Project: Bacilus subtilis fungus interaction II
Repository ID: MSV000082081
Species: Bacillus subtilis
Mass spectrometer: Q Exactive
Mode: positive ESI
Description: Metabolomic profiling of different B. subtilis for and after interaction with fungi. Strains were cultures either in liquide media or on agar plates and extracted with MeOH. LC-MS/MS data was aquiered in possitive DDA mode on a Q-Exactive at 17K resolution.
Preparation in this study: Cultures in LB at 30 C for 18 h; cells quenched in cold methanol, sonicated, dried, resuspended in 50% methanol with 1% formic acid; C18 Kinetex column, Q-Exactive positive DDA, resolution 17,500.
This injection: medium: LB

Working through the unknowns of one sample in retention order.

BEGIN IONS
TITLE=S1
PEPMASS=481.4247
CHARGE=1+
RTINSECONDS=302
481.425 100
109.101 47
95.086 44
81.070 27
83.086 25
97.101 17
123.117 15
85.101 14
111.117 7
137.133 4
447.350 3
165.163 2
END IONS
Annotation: Best ion formula, uncertain: C30H57O4+.
Assigned peaks: 481.425 C30H57O4+ (precursor); 165.163 C12H21+; 137.133 C10H17+; 123.117 C9H15+; 111.117 C8H15+; 109.101 C8H13+; 97.101 C7H13+; 95.086 C7H11+; 85.101 C6H13+; 83.086 C6H11+; 81.070 C6H9+

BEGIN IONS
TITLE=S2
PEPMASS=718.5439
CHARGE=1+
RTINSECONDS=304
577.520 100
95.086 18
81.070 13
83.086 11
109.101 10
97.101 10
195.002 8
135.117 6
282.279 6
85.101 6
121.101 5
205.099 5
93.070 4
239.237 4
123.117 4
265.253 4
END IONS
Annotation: Small ions: 135.117 C10H15+, 121.101 C9H13+, 109.101 C8H13+, 97.101 C7H13+, 95.086 C7H11+, 85.101 C6H13+, 83.086 C6H11+, 81.070 C6H9+. No formula scored well. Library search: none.

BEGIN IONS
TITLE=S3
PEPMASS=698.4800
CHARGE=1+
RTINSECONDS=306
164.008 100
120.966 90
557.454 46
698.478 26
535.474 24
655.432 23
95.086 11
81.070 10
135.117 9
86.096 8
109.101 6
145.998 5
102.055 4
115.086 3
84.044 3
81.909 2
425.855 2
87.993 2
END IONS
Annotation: Small ions: 135.117 C10H15+, 109.101 C8H13+, 95.086 C7H11+, 86.096 C5H12N+, 81.070 C6H9+. No formula scored well. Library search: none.

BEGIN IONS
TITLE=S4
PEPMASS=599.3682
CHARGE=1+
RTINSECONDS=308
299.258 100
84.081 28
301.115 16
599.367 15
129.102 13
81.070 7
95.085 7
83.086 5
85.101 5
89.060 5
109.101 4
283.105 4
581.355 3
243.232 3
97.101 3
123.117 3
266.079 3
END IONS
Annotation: Small ions: 129.102 C6H13N2O+, 95.085 C7H11+, 84.081 C5H10N+, 83.086 C6H11+, 81.070 C6H9+. Possible markers: 84.081 (lysine or pipecolate immonium). Ranked ion formulas (unconfirmed): C34H51N2O7+ 0.17. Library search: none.

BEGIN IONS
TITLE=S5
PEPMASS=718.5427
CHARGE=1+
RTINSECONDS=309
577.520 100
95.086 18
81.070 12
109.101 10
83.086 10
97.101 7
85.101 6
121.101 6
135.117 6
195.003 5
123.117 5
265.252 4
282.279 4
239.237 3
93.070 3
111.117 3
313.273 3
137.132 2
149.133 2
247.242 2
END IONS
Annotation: Small ions: 135.117 C10H15+, 121.101 C9H13+, 109.101 C8H13+, 97.101 C7H13+, 95.086 C7H11+, 85.101 C6H13+, 83.086 C6H11+, 81.070 C6H9+. Ranked ion formulas (unconfirmed): C46H72NO5+ 0.30. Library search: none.

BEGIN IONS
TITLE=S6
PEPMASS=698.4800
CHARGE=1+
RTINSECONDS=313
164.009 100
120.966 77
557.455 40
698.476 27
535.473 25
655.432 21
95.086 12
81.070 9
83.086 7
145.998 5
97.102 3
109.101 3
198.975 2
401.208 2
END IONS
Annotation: Small ions: 95.086 C7H11+, 83.086 C6H11+, 81.070 C6H9+. No formula scored well. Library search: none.

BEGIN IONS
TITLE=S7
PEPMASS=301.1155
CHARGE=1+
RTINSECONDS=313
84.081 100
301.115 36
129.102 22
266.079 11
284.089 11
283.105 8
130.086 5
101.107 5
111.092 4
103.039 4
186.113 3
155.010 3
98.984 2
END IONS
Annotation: C9H22N2O7P+; most likely C9H21N2O7P as [M+H]+. No structure assigned.
Assigned peaks: 301.115 C9H22N2O7P+ (precursor); 284.089 C9H19NO7P+ loss of NH3; 283.105 C9H20N2O6P+ loss of H2O; 266.079 C9H17NO6P+ loss of H2O + NH3; 130.086 C6H12NO2+; 129.102 C6H13N2O+; 101.107 C5H13N2+; 84.081 C5H10N+
Possible structures for C9H21N2O7P [M+H]+ (probability): NCCCCC(N)C(=O)OCC(O)COP(=O)(O)O (in silico), p=0.18; other, p=0.82

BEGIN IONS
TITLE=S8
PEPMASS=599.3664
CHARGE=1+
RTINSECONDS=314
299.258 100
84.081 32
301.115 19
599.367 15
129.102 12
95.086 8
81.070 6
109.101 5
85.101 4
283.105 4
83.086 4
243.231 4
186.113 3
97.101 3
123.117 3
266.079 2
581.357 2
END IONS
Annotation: Small ions: 129.102 C6H13N2O+, 109.101 C8H13+, 95.086 C7H11+, 84.081 C5H10N+, 81.070 C6H9+. Possible markers: 84.081 (lysine or pipecolate immonium). Ranked ion formulas (unconfirmed): C29H51N4O9+ 0.22. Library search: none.

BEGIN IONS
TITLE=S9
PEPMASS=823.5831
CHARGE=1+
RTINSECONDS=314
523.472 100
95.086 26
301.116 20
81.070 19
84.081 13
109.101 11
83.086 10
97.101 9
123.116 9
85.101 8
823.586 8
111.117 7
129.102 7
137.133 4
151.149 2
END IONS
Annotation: [M+H]+ of C42H83N2O11P; a weak lead is CCCCCCCCCCCCCCC(=O)OCC(COP(=O)(O)OCC(O)COC(=O)C(N)CCCCN)OC(=O)CCCCCCCCCCCCCC or something close to it. Class: Glycerophospholipids.
Assigned peaks: 823.586 C42H84N2O11P+ (precursor); 523.472 C33H63O4+; 137.133 C10H17+; 129.102 C6H13N2O+; 123.116 C9H15+; 111.117 C8H15+; 109.101 C8H13+; 97.101 C7H13+; 95.086 C7H11+; 85.101 C6H13+; 84.081 C5H10N+; 83.086 C6H11+; 81.070 C6H9+
Possible structures for C42H83N2O11P [M+H]+ (probability): CCCCCCCCCCCCCCC(=O)OCC(COP(=O)(O)OCC(O)COC(=O)C(N)CCCCN)OC(=O)CCCCCCCCCCCCCC, p=0.32; CC(C)CCCCCCCCCCCC(=O)OCC(COP(=O)(O)OCC(O)COC(=O)C(N)CCCCN)OC(=O)CCCCCCCCCCCC(C)C (in silico), p=0.06; other, p=0.62

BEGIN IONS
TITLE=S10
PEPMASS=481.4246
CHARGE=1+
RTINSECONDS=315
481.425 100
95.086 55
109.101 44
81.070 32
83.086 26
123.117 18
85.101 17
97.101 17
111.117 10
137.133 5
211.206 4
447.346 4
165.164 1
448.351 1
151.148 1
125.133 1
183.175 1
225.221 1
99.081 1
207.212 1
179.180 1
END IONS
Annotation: Best ion formula, uncertain: C30H57O4+.
Assigned peaks: 481.425 C30H57O4+ (precursor); 211.206 C14H27O+; 137.133 C10H17+; 123.117 C9H15+; 111.117 C8H15+; 109.101 C8H13+; 97.101 C7H13+; 95.086 C7H11+; 85.101 C6H13+; 83.086 C6H11+; 81.070 C6H9+

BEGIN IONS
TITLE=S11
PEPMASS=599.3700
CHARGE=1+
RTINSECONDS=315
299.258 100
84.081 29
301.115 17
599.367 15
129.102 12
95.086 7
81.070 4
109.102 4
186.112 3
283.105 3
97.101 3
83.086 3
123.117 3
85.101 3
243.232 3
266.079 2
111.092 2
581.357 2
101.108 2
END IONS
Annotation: Ranked ion formulas (unconfirmed): C34H51N2O7+ 0.71. If C34H51N2O7+: fragment formulas: 299.258 C18H35O3+, 129.102 C6H13N2O+, 95.086 C7H11+, 84.081 C5H10N+, 81.070 C6H9+. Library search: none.

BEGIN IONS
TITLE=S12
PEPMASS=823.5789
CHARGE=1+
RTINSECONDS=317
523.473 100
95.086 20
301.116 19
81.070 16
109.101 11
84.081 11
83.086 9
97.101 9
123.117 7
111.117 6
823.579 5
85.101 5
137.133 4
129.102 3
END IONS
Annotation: [M+H]+ of C42H83N2O11P; a weak lead is CCCCCCCCCCCCCCC(=O)OCC(COP(=O)(O)OCC(O)COC(=O)C(N)CCCCN)OC(=O)CCCCCCCCCCCCCC or something close to it. Class: Glycerophospholipids.
Assigned peaks: 823.579 C42H84N2O11P+ (precursor); 523.473 C33H63O4+; 301.116 C9H22N2O7P+; 123.117 C9H15+; 111.117 C8H15+; 109.101 C8H13+; 97.101 C7H13+; 95.086 C7H11+; 85.101 C6H13+; 84.081 C5H10N+; 83.086 C6H11+; 81.070 C6H9+
Possible structures for C42H83N2O11P [M+H]+ (probability): CCCCCCCCCCCCCCC(=O)OCC(COP(=O)(O)OCC(O)COC(=O)C(N)CCCCN)OC(=O)CCCCCCCCCCCCCC, p=0.32; CC(C)CCCCCCCCCCCC(=O)OCC(COP(=O)(O)OCC(O)COC(=O)C(N)CCCCN)OC(=O)CCCCCCCCCCCC(C)C (in silico), p=0.06; other, p=0.62

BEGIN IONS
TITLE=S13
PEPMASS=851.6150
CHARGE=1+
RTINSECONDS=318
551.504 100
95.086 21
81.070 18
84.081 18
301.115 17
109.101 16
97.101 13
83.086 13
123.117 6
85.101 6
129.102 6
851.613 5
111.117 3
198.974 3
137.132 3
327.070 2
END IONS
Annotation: [M+H]+ of C44H87N2O11P; a weak lead is CCCCCCCCCCCCCCCCC(=O)OCC(COP(=O)(O)OCC(O)COC(=O)C(N)CCCCN)OC(=O)CCCCCCCCCCCCCC or something close to it. Class: Glycerophospholipids.
Assigned peaks: 851.613 C44H88N2O11P+ (precursor); 551.504 C35H67O4+; 129.102 C6H13N2O+; 123.117 C9H15+; 109.101 C8H13+; 97.101 C7H13+; 95.086 C7H11+; 85.101 C6H13+; 84.081 C5H10N+; 83.086 C6H11+; 81.070 C6H9+
Possible structures for C44H87N2O11P [M+H]+ (probability): CCC(C)CCCCCCCCCCCCC(=O)OCC(COP(=O)(O)OCC(O)COC(=O)C(N)CCCCN)OC(=O)CCCCCCCCCCC(C)CC, p=0.29; CCCCCCCCCCCCCCCC(=O)OCC(COP(=O)(O)OCC(O)COC(=O)C(N)CCCCN)OC(=O)CCCCCCCCCCCCCCC, p=0.17; CCCCCCCCCCCCCCCCC(=O)OCC(COP(=O)(O)OCC(O)COC(=O)C(N)CCCCN)OC(=O)CCCCCCCCCCCCCC, p=0.13; other, p=0.41

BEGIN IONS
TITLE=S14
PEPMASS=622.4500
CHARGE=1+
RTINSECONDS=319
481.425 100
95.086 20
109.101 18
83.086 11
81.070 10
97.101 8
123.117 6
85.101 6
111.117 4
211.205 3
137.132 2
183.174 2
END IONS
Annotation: Small ions: 123.117 C9H15+, 109.101 C8H13+, 97.101 C7H13+, 95.086 C7H11+, 85.101 C6H13+, 83.086 C6H11+, 81.070 C6H9+. Ranked ion formulas (unconfirmed): C36H64NO5S+ 0.09. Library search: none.

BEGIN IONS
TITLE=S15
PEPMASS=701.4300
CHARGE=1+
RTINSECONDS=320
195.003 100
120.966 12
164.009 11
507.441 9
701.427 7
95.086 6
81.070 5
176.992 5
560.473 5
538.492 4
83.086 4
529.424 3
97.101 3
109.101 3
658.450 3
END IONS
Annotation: Small ions: 95.086 C7H11+, 81.070 C6H9+. No formula scored well. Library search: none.

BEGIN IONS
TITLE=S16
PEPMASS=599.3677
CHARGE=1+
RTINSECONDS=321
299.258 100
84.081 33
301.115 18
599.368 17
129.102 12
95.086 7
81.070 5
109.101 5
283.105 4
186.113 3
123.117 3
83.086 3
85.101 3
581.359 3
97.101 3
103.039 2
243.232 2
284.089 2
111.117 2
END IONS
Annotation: Small ions: 129.102 C6H13N2O+, 95.086 C7H11+, 84.081 C5H10N+, 81.070 C6H9+. Possible markers: 84.081 (lysine or pipecolate immonium). Ranked ion formulas (unconfirmed): C34H51N2O7+ 0.10. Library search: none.

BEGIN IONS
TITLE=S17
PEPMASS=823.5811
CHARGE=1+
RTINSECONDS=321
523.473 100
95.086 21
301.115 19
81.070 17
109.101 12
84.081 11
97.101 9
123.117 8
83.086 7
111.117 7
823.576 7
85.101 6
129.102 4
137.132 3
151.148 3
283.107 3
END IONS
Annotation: [M+H]+ of C42H83N2O11P; a weak lead is CCCCCCCCCCCCCCC(=O)OCC(COP(=O)(O)OCC(O)COC(=O)C(N)CCCCN)OC(=O)CCCCCCCCCCCCCC or something close to it. Class: Glycerophospholipids.
Assigned peaks: 823.576 C42H84N2O11P+ (precursor); 523.473 C33H63O4+; 129.102 C6H13N2O+; 123.117 C9H15+; 111.117 C8H15+; 109.101 C8H13+; 97.101 C7H13+; 95.086 C7H11+; 85.101 C6H13+; 84.081 C5H10N+; 83.086 C6H11+; 81.070 C6H9+
Possible structures for C42H83N2O11P [M+H]+ (probability): CCCCCCCCCCCCCCC(=O)OCC(COP(=O)(O)OCC(O)COC(=O)C(N)CCCCN)OC(=O)CCCCCCCCCCCCCC, p=0.32; CC(C)CCCCCCCCCCCC(=O)OCC(COP(=O)(O)OCC(O)COC(=O)C(N)CCCCN)OC(=O)CCCCCCCCCCCC(C)C (in silico), p=0.06; other, p=0.62

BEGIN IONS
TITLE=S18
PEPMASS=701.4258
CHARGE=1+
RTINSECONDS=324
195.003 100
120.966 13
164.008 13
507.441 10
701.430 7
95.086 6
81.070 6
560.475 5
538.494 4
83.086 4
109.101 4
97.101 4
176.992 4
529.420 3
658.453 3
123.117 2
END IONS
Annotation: Small ions: 95.086 C7H11+, 81.070 C6H9+. No formula scored well. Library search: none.

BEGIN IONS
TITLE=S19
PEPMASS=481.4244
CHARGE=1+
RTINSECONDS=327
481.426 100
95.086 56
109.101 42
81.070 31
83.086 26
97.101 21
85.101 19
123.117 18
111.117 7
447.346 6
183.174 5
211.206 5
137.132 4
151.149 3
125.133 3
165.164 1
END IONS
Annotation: Best ion formula, uncertain: C30H57O4+.
Assigned peaks: 481.426 C30H57O4+ (precursor); 211.206 C14H27O+; 183.174 C12H23O+; 151.149 C11H19+; 137.132 C10H17+; 125.133 C9H17+; 123.117 C9H15+; 111.117 C8H15+; 109.101 C8H13+; 97.101 C7H13+; 95.086 C7H11+; 85.101 C6H13+; 83.086 C6H11+; 81.070 C6H9+

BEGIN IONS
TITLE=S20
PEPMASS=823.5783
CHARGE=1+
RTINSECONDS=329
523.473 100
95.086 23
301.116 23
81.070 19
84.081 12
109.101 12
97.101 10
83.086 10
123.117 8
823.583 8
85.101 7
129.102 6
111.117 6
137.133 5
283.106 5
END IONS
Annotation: [M+H]+ of C42H83N2O11P; a weak lead is CCCCCCCCCCCCCCC(=O)OCC(COP(=O)(O)OCC(O)COC(=O)C(N)CCCCN)OC(=O)CCCCCCCCCCCCCC or something close to it.
Assigned peaks: 823.583 C42H84N2O11P+ (precursor); 523.473 C33H63O4+; 283.106 C9H20N2O6P+; 137.133 C10H17+; 129.102 C6H13N2O+; 123.117 C9H15+; 111.117 C8H15+; 109.101 C8H13+; 97.101 C7H13+; 95.086 C7H11+; 85.101 C6H13+; 84.081 C5H10N+; 83.086 C6H11+; 81.070 C6H9+
Possible structures for C42H83N2O11P [M+H]+ (probability): CCCCCCCCCCCCCCC(=O)OCC(COP(=O)(O)OCC(O)COC(=O)C(N)CCCCN)OC(=O)CCCCCCCCCCCCCC, p=0.32; CC(C)CCCCCCCCCCCC(=O)OCC(COP(=O)(O)OCC(O)COC(=O)C(N)CCCCN)OC(=O)CCCCCCCCCCCC(C)C (in silico), p=0.06; other, p=0.62

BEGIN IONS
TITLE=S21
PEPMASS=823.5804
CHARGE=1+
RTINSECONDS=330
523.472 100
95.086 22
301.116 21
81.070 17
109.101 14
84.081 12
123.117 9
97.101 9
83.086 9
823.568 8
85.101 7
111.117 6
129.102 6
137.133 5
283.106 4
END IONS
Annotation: [M+H]+ of C42H83N2O11P; a weak lead is CCCCCCCCCCCCCCC(=O)OCC(COP(=O)(O)OCC(O)COC(=O)C(N)CCCCN)OC(=O)CCCCCCCCCCCCCC or something close to it. Class: Glycerophospholipids.
Assigned peaks: 523.472 C33H63O4+; 137.133 C10H17+; 129.102 C6H13N2O+; 123.117 C9H15+; 111.117 C8H15+; 109.101 C8H13+; 97.101 C7H13+; 95.086 C7H11+; 85.101 C6H13+; 84.081 C5H10N+; 83.086 C6H11+; 81.070 C6H9+
Possible structures for C42H83N2O11P [M+H]+ (probability): CCCCCCCCCCCCCCC(=O)OCC(COP(=O)(O)OCC(O)COC(=O)C(N)CCCCN)OC(=O)CCCCCCCCCCCCCC, p=0.32; CC(C)CCCCCCCCCCCC(=O)OCC(COP(=O)(O)OCC(O)COC(=O)C(N)CCCCN)OC(=O)CCCCCCCCCCCC(C)C (in silico), p=0.06; other, p=0.62

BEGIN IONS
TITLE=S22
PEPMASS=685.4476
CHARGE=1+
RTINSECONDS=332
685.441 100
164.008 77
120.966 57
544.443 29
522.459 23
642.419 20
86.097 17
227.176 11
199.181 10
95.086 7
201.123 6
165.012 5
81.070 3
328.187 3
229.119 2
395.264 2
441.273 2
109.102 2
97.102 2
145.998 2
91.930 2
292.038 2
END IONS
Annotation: Small ions: 95.086 C7H11+, 86.097 C5H12N+. Possible markers: 86.097 (leucine or isoleucine immonium). No formula scored well. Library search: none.
